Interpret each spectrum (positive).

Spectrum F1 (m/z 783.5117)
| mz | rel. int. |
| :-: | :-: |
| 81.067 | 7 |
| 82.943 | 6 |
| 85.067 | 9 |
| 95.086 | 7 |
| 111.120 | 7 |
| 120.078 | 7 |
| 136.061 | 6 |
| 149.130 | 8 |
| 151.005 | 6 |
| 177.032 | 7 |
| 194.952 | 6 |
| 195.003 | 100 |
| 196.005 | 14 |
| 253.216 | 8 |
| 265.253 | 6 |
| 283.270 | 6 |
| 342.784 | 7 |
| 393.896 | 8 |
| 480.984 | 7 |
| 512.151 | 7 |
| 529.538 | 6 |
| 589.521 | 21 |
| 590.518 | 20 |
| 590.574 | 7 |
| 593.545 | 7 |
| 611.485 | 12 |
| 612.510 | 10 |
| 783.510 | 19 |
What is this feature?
Tentative composition C41H77NaO10P+. Retention time: 455 s.
Assigned peaks: 783.510 = C41H77NaO10P+ precursor; 195.003 = C3H9NaO6P+; 95.086 = C7H11+

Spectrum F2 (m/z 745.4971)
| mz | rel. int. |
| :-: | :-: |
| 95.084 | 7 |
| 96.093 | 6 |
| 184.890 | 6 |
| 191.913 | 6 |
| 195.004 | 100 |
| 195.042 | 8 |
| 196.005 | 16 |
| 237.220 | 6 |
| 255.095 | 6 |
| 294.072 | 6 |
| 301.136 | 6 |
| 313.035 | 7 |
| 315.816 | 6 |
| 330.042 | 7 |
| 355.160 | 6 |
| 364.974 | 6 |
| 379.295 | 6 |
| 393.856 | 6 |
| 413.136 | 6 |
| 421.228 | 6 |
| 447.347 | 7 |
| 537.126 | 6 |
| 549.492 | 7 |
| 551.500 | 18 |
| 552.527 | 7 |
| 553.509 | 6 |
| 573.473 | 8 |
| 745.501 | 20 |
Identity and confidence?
Ion C38H75NaO10P+, likely [M+Na]+ of C38H75O10P; structure open. Class: Glycerophospholipids. (p = 0.74). Retention time: 464 s.
Assigned peaks: 745.501 = C38H75NaO10P+ precursor; 447.347 = C26H48NaO4+

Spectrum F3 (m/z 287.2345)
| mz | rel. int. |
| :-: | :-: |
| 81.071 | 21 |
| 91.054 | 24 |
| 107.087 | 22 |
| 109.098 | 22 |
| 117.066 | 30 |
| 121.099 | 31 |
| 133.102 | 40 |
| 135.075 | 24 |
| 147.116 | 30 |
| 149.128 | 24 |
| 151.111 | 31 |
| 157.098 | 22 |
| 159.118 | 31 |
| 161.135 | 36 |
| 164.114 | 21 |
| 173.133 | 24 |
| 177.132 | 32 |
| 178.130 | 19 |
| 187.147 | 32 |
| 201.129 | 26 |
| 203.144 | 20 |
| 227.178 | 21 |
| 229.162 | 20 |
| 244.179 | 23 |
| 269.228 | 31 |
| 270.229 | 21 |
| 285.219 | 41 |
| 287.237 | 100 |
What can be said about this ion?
Tentative composition C20H31O+. Retention time: 497 s.

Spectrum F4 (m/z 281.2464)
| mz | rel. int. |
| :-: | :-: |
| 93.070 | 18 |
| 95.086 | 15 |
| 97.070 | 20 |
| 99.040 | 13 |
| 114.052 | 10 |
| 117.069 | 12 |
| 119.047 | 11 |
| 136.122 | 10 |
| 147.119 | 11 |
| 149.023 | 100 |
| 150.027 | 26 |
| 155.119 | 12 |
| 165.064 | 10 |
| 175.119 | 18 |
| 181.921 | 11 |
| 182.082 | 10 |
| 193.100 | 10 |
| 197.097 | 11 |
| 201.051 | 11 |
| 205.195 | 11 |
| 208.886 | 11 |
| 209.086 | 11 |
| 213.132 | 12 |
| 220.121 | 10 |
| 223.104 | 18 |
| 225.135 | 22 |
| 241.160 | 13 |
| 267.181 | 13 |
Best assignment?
Tentative composition C18H33O2+. This scan alone may not settle the call. Some main peaks are unassigned, so the spectrum may be mixed. Retention time: 452 s.

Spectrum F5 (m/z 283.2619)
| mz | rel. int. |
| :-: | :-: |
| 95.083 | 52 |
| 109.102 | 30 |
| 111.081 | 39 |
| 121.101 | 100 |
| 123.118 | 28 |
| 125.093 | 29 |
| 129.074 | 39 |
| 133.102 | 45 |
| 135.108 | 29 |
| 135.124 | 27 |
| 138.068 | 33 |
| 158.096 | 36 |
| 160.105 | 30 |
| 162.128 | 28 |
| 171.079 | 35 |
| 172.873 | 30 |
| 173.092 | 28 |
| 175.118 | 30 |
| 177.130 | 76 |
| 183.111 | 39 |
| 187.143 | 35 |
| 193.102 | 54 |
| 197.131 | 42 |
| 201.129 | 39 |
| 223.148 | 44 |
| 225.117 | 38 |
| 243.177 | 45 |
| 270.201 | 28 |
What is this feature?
Composition C18H35O2+; not identified further. This scan alone may not settle the call. Some main peaks are unassigned, so the spectrum may be mixed. Retention time: 479 s.

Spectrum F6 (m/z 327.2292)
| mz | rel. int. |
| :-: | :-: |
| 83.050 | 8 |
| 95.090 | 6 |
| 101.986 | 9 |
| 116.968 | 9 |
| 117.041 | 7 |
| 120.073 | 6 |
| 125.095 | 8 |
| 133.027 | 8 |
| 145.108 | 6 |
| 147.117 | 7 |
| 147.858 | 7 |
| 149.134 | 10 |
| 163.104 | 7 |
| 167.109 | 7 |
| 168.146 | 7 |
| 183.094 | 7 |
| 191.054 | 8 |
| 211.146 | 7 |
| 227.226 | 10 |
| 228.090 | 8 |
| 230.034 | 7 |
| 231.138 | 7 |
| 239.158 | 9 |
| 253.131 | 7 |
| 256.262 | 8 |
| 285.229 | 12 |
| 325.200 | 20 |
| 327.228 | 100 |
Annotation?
Composition C20H32NaO2+; not identified further. This ion alone may not settle the call. Retention time: 476 s.

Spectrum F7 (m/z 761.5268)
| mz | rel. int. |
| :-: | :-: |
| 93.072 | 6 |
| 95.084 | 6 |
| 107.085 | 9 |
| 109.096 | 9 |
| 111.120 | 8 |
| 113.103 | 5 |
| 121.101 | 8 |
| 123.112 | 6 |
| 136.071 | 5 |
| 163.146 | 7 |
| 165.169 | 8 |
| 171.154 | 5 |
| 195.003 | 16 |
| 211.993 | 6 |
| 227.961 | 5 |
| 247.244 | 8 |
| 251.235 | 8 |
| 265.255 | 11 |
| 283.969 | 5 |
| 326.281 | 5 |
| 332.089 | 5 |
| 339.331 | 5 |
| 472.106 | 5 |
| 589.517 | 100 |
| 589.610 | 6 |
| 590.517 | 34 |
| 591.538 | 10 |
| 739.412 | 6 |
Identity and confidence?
Tentative composition C41H78O10P+. Retention time: 454 s.
Assigned peaks: 591.538 = C38H71O4+ loss of C3H7O6P; 265.255 = C18H33O+; 251.235 = C17H31O+; 247.244 = C18H31+; 195.003 = C5H8O6P+; 121.101 = C9H13+; 107.085 = C8H11+; 95.084 = C7H11+; 93.072 = C7H9+

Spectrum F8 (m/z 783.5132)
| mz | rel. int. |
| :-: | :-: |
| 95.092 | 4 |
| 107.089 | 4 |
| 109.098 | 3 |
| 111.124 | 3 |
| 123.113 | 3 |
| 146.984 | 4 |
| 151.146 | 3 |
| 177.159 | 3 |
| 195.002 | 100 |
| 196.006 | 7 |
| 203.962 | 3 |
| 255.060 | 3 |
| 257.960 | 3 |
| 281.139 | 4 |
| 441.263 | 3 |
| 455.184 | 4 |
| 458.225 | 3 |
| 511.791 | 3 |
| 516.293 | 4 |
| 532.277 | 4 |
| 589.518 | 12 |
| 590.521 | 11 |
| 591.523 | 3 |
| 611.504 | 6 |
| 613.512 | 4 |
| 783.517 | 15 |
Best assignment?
Ion C41H77NaO10P+, likely [M+Na]+ of C41H77O10P; structure open. Class: Glycerophospholipids. (p = 0.89). Retention time: 487 s.
Assigned peaks: 783.517 = C41H77NaO10P+ precursor; 195.002 = C3H9NaO6P+

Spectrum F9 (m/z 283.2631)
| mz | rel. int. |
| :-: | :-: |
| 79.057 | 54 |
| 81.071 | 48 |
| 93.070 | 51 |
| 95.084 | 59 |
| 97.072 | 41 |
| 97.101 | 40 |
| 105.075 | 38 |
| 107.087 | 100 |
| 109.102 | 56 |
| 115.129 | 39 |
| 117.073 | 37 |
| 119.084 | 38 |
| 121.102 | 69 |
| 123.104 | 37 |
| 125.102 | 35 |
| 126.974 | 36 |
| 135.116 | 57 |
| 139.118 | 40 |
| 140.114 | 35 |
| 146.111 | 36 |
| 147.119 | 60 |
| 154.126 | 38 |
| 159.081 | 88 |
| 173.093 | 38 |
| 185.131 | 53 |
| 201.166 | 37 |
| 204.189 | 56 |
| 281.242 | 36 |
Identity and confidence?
Tentative composition C18H35O2+. Some main peaks are unassigned, so the spectrum may be mixed. Retention time: 484 s.

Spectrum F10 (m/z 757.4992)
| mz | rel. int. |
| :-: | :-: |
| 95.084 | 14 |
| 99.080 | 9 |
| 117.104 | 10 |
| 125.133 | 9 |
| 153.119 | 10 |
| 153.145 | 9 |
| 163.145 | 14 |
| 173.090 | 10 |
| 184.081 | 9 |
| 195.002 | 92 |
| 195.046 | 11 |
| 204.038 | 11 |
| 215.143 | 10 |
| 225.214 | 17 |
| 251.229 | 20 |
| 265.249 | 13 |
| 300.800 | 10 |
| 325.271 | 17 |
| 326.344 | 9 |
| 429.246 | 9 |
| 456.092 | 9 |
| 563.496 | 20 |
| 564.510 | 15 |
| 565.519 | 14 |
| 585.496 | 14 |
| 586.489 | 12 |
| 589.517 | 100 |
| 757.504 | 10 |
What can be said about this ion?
Tentative composition C39H75NaO10P+. Retention time: 469 s.
Assigned peaks: 757.504 = C39H75NaO10P+ precursor; 265.249 = C16H34NaO+; 195.046 = C13H7O2+; 125.133 = C9H17+; 99.080 = C6H11O+

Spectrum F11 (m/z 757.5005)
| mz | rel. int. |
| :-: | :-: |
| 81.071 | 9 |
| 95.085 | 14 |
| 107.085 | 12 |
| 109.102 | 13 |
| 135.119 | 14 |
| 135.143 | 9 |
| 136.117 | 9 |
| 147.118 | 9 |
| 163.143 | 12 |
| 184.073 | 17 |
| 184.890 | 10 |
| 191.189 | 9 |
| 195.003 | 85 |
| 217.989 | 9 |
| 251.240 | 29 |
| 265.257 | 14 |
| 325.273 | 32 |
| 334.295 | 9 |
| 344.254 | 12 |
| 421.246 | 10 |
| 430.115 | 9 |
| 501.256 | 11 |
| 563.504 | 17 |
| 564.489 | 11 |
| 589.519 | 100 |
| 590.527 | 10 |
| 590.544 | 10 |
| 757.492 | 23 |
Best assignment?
Tentative composition C39H75NaO10P+. (p = 0.64). Retention time: 496 s.
Assigned peaks: 757.492 = C39H75NaO10P+ precursor; 501.256 = C23H43NaO8P+; 195.003 = C3H9NaO6P+; 147.118 = C11H15+; 109.102 = C8H13+; 95.085 = C7H11+; 81.071 = C6H9+

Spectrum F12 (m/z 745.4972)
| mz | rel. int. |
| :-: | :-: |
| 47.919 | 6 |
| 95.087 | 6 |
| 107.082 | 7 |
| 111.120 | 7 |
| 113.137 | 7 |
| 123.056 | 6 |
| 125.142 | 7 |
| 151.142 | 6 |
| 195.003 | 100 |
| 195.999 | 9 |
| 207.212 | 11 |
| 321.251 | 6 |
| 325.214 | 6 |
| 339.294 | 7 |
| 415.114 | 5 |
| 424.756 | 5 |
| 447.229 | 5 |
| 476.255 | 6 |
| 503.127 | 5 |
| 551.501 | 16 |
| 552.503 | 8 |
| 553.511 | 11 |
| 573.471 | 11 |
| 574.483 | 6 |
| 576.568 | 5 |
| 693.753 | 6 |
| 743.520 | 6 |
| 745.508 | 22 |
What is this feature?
Ion C38H75NaO10P+, likely [M+Na]+ of C38H75O10P; structure open. Class: Glycerophospholipids. (p = 0.74). Retention time: 466 s.
Assigned peaks: 745.508 = C38H75NaO10P+ precursor; 207.212 = C15H27+; 95.087 = C7H11+

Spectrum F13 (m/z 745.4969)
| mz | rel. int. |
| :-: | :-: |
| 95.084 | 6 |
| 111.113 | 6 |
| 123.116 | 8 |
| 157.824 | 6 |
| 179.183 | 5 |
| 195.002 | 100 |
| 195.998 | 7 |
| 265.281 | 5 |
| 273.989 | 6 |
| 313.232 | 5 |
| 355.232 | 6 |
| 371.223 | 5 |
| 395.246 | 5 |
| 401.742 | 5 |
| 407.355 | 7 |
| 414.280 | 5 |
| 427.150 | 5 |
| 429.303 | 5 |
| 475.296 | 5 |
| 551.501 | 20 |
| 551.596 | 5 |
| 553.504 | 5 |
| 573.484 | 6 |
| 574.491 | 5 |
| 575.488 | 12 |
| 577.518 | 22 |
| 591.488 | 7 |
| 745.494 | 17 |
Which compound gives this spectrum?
Ion C38H75NaO10P+, likely [M+Na]+ of C38H75O10P; structure open. Class: Glycerophospholipids. (p = 0.74). Retention time: 497 s.
Assigned peaks: 745.494 = C38H75NaO10P+ precursor; 429.303 = C20H46O7P+; 407.355 = C26H47O3+

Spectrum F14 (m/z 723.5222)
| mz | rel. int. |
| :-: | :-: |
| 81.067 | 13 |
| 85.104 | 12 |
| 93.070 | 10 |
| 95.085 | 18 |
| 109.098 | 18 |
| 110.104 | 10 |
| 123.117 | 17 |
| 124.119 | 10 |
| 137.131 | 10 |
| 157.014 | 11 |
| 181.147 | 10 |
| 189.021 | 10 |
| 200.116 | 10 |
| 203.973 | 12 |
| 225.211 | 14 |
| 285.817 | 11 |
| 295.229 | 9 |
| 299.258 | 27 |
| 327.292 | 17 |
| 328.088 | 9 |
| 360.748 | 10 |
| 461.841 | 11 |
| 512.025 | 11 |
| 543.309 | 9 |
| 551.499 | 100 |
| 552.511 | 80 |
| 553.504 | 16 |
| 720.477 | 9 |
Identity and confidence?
Ion C38H76O10P+, likely [M+H]+ of C38H75O10P; structure open. Class: Glycerophospholipids. This scan alone may not settle the call. (p = 0.84). Retention time: 468 s.
Assigned peaks: 327.292 = C20H39O3+; 299.258 = C18H35O3+; 295.229 = C18H31O3+; 157.014 = C6H5O5+; 123.117 = C9H15+; 95.085 = C7H11+; 93.070 = C7H9+

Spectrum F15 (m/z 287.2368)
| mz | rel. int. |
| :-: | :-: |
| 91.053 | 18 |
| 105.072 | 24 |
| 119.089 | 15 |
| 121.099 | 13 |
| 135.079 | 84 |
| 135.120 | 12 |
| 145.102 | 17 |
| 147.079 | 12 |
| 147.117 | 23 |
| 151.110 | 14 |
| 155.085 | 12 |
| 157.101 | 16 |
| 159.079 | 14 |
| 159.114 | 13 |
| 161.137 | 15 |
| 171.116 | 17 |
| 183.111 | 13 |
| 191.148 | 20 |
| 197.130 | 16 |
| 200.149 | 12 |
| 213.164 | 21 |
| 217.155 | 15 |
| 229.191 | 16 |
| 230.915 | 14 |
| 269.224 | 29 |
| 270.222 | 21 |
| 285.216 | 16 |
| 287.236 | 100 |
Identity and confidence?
Composition C20H31O+; not identified further. Retention time: 495 s.

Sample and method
Source given for the study: environmental samples
Instrument: maXis
Study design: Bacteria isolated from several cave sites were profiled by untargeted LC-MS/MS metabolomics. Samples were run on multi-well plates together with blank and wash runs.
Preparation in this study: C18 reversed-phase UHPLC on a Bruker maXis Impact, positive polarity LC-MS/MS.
Material: bacterial isolate
Setting: cave
Title: Cave Bacteria Metabolic Profiling
Keywords: Cave Bacteria
